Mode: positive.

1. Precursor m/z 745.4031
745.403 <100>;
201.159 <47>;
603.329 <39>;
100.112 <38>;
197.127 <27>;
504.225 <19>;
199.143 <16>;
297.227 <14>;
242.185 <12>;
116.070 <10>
Small ions: 116.070 C5H10NO2+, 100.112 C6H14N+. tR 13.0 min.

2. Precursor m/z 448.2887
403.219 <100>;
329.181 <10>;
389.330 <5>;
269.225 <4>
Ranked ion formulas (unconfirmed): C22H42NO8+, score 0.37. tR 13.3 min.

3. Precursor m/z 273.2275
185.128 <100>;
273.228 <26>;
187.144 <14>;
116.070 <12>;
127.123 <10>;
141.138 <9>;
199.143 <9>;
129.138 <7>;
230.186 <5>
C13H29N4O2+; most likely C13H28N4O2 as [M+H]+. No structure assigned. (p = 0.70). tR 14.5 min.
Fragment ions: 116.070 C5H10NO2+; 127.123 C7H15N2+; 129.138 C7H17N2+; 141.138 C8H17N2+; 185.128 C9H17N2O2+ loss of C4H12N2; 187.144 C9H19N2O2+ loss of C4H10N2; 199.143 C10H19N2O2+ loss of C3H10N2; 230.186 C11H24N3O2+ loss of C2H5N; 273.228 C13H29N4O2+ (precursor)

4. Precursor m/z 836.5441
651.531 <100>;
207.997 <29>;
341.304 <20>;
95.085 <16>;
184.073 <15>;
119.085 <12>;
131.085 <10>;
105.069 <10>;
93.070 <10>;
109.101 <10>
Small ions: 131.085 C10H11+, 119.085 C9H11+, 109.101 C8H13+, 105.069 C8H9+, 95.085 C7H11+, 93.070 C7H9+. tR 15.3 min.

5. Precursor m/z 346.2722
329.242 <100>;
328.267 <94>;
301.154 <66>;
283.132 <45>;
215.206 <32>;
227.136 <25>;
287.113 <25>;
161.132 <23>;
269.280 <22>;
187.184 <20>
Best ion formula, uncertain: C22H36NO2+. Some main peaks are unassigned, so the spectrum may be mixed. tR 16.8 min.

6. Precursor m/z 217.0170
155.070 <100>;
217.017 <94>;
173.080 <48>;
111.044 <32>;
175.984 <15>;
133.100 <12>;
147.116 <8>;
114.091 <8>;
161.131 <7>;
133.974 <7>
Small ions: 111.044 C6H7O2+. tR 17.0 min.

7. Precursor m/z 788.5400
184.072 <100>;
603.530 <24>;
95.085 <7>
C42H79NO10P+; most likely C42H78NO10P as [M+H]+. No structure assigned. Class: Glycerophospholipids. This scan alone may not settle the call. (p = 0.92). tR 18.5 min.
Fragment ions: 95.085 C7H11+; 184.072 C5H15NO4P+; 603.530 C39H71O4+

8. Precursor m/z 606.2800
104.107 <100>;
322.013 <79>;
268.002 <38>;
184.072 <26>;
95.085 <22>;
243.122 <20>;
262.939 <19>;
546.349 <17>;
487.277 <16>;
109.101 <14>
Small ions: 109.101 C8H13+, 104.107 C5H14NO+, 95.085 C7H11+. tR 21.2 min.

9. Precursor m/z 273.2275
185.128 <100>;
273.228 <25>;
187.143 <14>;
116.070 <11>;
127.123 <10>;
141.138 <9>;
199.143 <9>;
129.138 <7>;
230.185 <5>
C13H29N4O2+; most likely C13H28N4O2 as [M+H]+. No structure assigned. (p = 0.70). tR 22.4 min.
Fragment ions: 116.070 C5H10NO2+; 127.123 C7H15N2+; 129.138 C7H17N2+; 141.138 C8H17N2+; 185.128 C9H17N2O2+ loss of C4H12N2; 187.143 C9H19N2O2+ loss of C4H10N2; 199.143 C10H19N2O2+ loss of C3H10N2; 230.185 C11H24N3O2+ loss of C2H5N; 273.228 C13H29N4O2+ (precursor)

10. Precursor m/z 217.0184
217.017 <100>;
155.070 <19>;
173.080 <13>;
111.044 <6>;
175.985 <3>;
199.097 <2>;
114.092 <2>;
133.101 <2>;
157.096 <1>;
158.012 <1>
No annotation. tR 23.2 min.

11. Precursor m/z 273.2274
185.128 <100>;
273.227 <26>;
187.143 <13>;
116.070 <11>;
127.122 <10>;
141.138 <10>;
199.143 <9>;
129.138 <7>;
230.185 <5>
C13H29N4O2+; most likely C13H28N4O2 as [M+H]+. No structure assigned. (p = 0.70). tR 23.4 min.
Fragment ions: 116.070 C5H10NO2+; 127.122 C7H15N2+; 129.138 C7H17N2+; 141.138 C8H17N2+; 185.128 C9H17N2O2+ loss of C4H12N2; 187.143 C9H19N2O2+ loss of C4H10N2; 199.143 C10H19N2O2+ loss of C3H10N2; 230.185 C11H24N3O2+ loss of C2H5N; 273.227 C13H29N4O2+ (precursor)

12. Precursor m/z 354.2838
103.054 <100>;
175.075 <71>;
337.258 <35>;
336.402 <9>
Precursor loses NH3 to 337.258. Small ions: 103.054 C8H7+. tR 26.0 min.

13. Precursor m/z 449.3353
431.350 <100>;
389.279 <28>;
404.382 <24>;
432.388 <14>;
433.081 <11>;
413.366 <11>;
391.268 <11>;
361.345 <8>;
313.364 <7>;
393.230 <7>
Best ion formula, uncertain: C26H45N2O4+. Some main peaks are unassigned, so the spectrum may be mixed. tR 28.5 min.

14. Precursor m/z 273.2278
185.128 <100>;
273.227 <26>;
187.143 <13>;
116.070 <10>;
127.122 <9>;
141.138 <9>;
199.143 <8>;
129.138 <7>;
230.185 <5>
C13H29N4O2+; most likely C13H28N4O2 as [M+H]+. No structure assigned. (p = 0.70). tR 28.7 min.
Fragment ions: 116.070 C5H10NO2+; 127.122 C7H15N2+; 129.138 C7H17N2+; 141.138 C8H17N2+; 185.128 C9H17N2O2+ loss of C4H12N2; 187.143 C9H19N2O2+ loss of C4H10N2; 199.143 C10H19N2O2+ loss of C3H10N2; 230.185 C11H24N3O2+ loss of C2H5N; 273.227 C13H29N4O2+ (precursor)

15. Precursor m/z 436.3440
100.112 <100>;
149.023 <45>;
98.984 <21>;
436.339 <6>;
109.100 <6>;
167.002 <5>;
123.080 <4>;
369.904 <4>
Small ions: 109.100 C8H13+, 100.112 C6H14N+. tR 29.7 min.

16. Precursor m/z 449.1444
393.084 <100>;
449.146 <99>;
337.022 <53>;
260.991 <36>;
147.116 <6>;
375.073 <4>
Precursor loses C4H8 to 393.084. Small ions: 147.116 C11H15+. Ranked ion formulas (unconfirmed): C22H26ClN2O6+, score 0.13. tR 30.8 min.

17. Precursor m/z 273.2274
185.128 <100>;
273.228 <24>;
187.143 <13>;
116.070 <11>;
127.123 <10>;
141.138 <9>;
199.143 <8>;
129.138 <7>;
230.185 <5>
C13H29N4O2+; most likely C13H28N4O2 as [M+H]+. No structure assigned. (p = 0.70). tR 31.2 min.
Fragment ions: 116.070 C5H10NO2+; 127.123 C7H15N2+; 129.138 C7H17N2+; 141.138 C8H17N2+; 185.128 C9H17N2O2+ loss of C4H12N2; 187.143 C9H19N2O2+ loss of C4H10N2; 199.143 C10H19N2O2+ loss of C3H10N2; 230.185 C11H24N3O2+ loss of C2H5N; 273.228 C13H29N4O2+ (precursor)

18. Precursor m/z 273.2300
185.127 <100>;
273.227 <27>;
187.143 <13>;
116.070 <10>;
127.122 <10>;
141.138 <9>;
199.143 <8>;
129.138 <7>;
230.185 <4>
C13H29N4O2+; most likely C13H28N4O2 as [M+H]+. No structure assigned. (p = 0.79). tR 32.5 min.
Fragment ions: 116.070 C5H10NO2+; 127.122 C7H15N2+; 129.138 C7H17N2+; 141.138 C8H17N2+; 185.127 C9H17N2O2+ loss of C4H12N2; 187.143 C9H19N2O2+ loss of C4H10N2; 199.143 C10H19N2O2+ loss of C3H10N2; 230.185 C11H24N3O2+ loss of C2H5N; 273.227 C13H29N4O2+ (precursor)

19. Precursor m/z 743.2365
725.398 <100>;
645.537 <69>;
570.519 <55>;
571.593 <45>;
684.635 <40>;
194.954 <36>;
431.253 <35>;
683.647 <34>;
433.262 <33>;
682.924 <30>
Best ion formula, uncertain: C33H43O19+. This scan alone may not settle the call. Some main peaks are unassigned, so the spectrum may be mixed. tR 32.9 min.

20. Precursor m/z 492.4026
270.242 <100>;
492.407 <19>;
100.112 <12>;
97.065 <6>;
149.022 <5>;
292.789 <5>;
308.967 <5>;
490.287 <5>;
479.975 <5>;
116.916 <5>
Ranked ion formulas (unconfirmed): C30H54NO4+, score 0.82. Top candidate: [M+H]+ of C30H53NO4. Under C30H54NO4+: fragment formulas: 270.242 C16H32NO2+, 149.022 C8H5O3+, 100.112 C6H14N+, 97.065 C6H9O+. tR 33.1 min.

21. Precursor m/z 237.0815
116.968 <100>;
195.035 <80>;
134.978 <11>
Reads as calcium adduct ion (CaC8H21O3S+). (p = 0.93). tR 33.3 min.

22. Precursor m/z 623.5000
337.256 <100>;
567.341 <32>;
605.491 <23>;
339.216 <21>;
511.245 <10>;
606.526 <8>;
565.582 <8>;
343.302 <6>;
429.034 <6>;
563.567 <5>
The ion is C41H67O4+. This scan alone may not settle the call. Some main peaks are unassigned, so the spectrum may be mixed. tR 33.5 min.

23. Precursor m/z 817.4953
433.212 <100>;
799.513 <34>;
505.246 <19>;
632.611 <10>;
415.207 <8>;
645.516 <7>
Best ion formula, uncertain: C44H75NaO10P+. tR 34.1 min.

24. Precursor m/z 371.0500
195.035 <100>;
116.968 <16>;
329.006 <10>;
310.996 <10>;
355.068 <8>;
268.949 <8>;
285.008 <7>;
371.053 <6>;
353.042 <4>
Ranked ion formulas (unconfirmed): C15H16FN2O4S2+, score 0.33. tR 34.7 min.

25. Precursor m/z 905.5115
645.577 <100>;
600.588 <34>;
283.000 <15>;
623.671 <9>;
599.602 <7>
[M+Na]+ of PI 38:6, C47H79O13P. This scan alone may not settle the call. (p = 0.91). tR 36.1 min.
Fragment ions: 645.577 C42H77O4+

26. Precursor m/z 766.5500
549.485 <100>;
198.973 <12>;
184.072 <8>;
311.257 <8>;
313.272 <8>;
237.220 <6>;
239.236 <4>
Best ion formula, uncertain: C40H81NO10P+. (p = 0.54). tR 38.0 min.
Fragment ions: 184.072 C5H15NO4P+; 237.220 C16H29O+; 239.236 C16H31O+; 311.257 C19H35O3+; 313.272 C19H37O3+; 549.485 C35H65O4+

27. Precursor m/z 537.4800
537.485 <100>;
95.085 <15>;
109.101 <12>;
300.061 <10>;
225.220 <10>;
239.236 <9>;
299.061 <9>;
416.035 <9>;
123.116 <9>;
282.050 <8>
Small ions: 123.116 C9H15+, 109.101 C8H13+, 95.085 C7H11+. tR 39.6 min.

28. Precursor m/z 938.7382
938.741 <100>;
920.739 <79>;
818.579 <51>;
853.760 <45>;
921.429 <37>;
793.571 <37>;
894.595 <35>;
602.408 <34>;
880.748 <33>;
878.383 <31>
Best ion formula, uncertain: C58H100NO8+. Another ion of the same compound would help confirm this. Some main peaks are unassigned, so the spectrum may be mixed. tR 39.9 min.

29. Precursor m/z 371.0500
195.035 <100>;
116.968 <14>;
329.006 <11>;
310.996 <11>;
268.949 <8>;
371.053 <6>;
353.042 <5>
Ranked ion formulas (unconfirmed): C15H16FN2O4S2+, score 0.36. tR 40.4 min.

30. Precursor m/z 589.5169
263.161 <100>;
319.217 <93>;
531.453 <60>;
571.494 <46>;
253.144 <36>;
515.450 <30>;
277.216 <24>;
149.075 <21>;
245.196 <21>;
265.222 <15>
The ion is C38H69O4+. This scan alone may not settle the call. tR 42.3 min.

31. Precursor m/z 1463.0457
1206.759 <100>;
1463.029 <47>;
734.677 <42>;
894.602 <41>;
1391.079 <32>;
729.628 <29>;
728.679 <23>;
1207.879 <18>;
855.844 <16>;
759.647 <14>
Best ion formula, uncertain: C76H154NO20P2+. Another ion of the same compound would help confirm this. Some main peaks are unassigned, so the spectrum may be mixed. tR 42.7 min.

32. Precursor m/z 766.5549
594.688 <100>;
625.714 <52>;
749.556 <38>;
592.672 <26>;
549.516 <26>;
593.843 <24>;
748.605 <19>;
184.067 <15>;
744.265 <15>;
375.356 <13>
Best ion formula, uncertain: C40H81NO10P+. Some main peaks are unassigned, so the spectrum may be mixed. tR 44.1 min.

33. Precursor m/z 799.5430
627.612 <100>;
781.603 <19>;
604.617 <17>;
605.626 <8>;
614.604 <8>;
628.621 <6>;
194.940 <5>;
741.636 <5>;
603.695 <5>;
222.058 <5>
Best ion formula, uncertain: C44H80O10P+. Another ion of the same compound would help confirm this. tR 45.5 min.

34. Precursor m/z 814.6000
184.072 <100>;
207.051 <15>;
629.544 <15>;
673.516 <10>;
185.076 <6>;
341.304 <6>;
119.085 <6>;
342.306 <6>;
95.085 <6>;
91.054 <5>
Small ions: 119.085 C9H11+, 95.085 C7H11+, 91.054 C7H7+. tR 46.4 min.

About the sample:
Source: Mus musculus
Mass spectrometer: LTQ Orbitrap Velos
Method: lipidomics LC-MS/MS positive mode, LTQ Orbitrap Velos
Material: lung
Time: 4 days
Study: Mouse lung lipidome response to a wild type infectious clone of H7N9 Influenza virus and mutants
